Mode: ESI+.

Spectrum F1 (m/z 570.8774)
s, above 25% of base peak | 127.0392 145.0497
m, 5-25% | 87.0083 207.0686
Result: By mass alone: 127.0392 C6H7O3+, 87.0083 C3H3O3+. Formula: undetermined. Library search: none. RT 7.9 min.

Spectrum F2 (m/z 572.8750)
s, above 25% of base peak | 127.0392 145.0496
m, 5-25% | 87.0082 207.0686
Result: By mass alone: 127.0392 C6H7O3+, 87.0082 C3H3O3+. Formula: undetermined. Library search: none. RT 7.9 min.

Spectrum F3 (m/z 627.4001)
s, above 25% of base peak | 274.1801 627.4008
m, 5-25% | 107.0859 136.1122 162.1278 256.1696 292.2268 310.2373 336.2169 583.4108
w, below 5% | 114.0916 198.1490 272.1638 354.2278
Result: Ion C36H55N2O7+, likely [M+H]+ of C36H54N2O7; structure open. RT 7.9 min.
Peak formulas, by exact mass: 107.0859 C8H11+; 114.0916 C6H12NO+; 136.1122 C9H14N+; 162.1278 C11H16N+; 198.1490 C11H20NO2+; 256.1696 C17H22NO+; 274.1801 C17H24NO2+; 336.2169 C19H30NO4+; 354.2278 C19H32NO5+; 583.4108 C35H55N2O5+ (loss of CO2); 627.4008 C36H55N2O7+ precursor

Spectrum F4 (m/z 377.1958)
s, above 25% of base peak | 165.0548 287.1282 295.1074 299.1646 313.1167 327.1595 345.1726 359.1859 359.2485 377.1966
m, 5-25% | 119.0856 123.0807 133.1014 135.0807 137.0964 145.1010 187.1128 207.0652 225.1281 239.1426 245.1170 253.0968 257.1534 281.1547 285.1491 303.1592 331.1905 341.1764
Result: Ion C21H29O6+, likely [M+H]+ of C21H28O6; structure open. RT 7.9 min.
Possible structures for C21H28O6 [M+H]+ (probability): picrasin B, COC1=C(C)C2CC(=O)OC3CC4C(C)CC(O)C(=O)C4(C)C(C1=O)C32C: 13%; C=C1C(=O)C23CC1CC(O)C2C12COC(OC)C1C(C)(C)CCC2OC3=O: 7%; COC1CC(C)C2CC3OC(=O)CC4C(C)=C(O)C(=O)C(C2(C)C1=O)C34C (in silico): 7%; 6-Epiangustifolin, C=C1C(=O)C23CC1CC(O)C2C1(CCCC2(C)COC(OC)C21)COC3=O: 4%; other: 69%
Peak formulas, by exact mass: 119.0856 C9H11+; 123.0807 C8H11O+; 135.0807 C9H11O+; 137.0964 C9H13O+; 145.1010 C11H13+; 165.0548 C9H9O3+; 187.1128 C13H15O+; 207.0652 C11H11O4+; 225.1281 C16H17O+; 257.1534 C17H21O2+; 281.1547 C19H21O2+ (loss of C2H8O4); 285.1491 C18H21O3+ (loss of C3H8O3); 287.1282 C17H19O4+ (loss of C4H10O2); 299.1646 C19H23O3+ (loss of C2H6O3); 303.1592 C18H23O4+ (loss of C3H6O2); 327.1595 C20H23O4+ (loss of CH6O2); 331.1905 C20H27O4+ (loss of CH2O2); 341.1764 C21H25O4+ (loss of 2 H2O); 359.1859 C21H27O5+ (loss of H2O); 377.1966 C21H29O6+ precursor

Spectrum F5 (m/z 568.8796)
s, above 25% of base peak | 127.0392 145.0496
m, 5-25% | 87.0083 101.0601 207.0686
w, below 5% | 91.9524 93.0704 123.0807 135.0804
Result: By mass alone: 127.0392 C6H7O3+, 101.0601 C5H9O2+, 87.0083 C3H3O3+. Formula: undetermined. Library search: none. RT 7.9 min.

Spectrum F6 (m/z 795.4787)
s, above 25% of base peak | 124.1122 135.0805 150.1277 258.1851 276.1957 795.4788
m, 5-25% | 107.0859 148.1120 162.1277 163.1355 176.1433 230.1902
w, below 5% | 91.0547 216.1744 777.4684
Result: By mass alone: 162.1277 C11H16N+, 150.1277 C10H16N+, 148.1120 C10H14N+, 124.1122 C8H14N+, 107.0859 C8H11+. Formula: undetermined. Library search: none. RT 7.9 min.

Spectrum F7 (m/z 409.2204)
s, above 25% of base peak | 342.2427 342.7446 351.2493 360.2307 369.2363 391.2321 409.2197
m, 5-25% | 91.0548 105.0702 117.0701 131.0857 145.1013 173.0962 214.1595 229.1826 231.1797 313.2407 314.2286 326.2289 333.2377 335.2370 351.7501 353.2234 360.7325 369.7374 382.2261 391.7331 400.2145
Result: Tentative composition C20H34NaO7+. This ion alone may not settle the call. Much of the strong signal is not assigned to this ion. RT 7.9 min.

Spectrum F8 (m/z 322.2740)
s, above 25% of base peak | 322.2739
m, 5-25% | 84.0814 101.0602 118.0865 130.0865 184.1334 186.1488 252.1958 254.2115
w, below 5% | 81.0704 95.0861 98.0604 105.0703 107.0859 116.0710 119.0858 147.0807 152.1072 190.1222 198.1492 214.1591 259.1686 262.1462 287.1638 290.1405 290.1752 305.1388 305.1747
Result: Tentative composition C20H36NO2+. RT 8.0 min.
Peak formulas, by exact mass: 81.0704 C6H9+; 84.0814 C5H10N+; 95.0861 C7H11+; 98.0604 C5H8NO+; 101.0602 C5H9O2+; 105.0703 C8H9+; 107.0859 C8H11+; 116.0710 C5H10NO2+; 118.0865 C5H12NO2+; 119.0858 C9H11+; 130.0865 C6H12NO2+; 147.0807 C10H11O+; 152.1072 C9H14NO+; 184.1334 C10H18NO2+; 186.1488 C10H20NO2+; 198.1492 C11H20NO2+; 252.1958 C15H26NO2+ (loss of C5H10); 254.2115 C15H28NO2+ (loss of C5H8); 322.2739 C20H36NO2+ precursor

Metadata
Source given for the study: environmental samples
MS platform: Q Exactive
Study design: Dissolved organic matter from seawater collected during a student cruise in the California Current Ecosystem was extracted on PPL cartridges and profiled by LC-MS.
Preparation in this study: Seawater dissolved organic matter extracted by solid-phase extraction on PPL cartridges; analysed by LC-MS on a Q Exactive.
Run details: extract: solid-phase extraction, PPL cartridge; setting: California Current Ecosystem, open ocean; material: seawater dissolved organic matter
Study: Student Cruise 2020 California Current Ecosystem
Tags: DOM, Ocean, CCE
Repository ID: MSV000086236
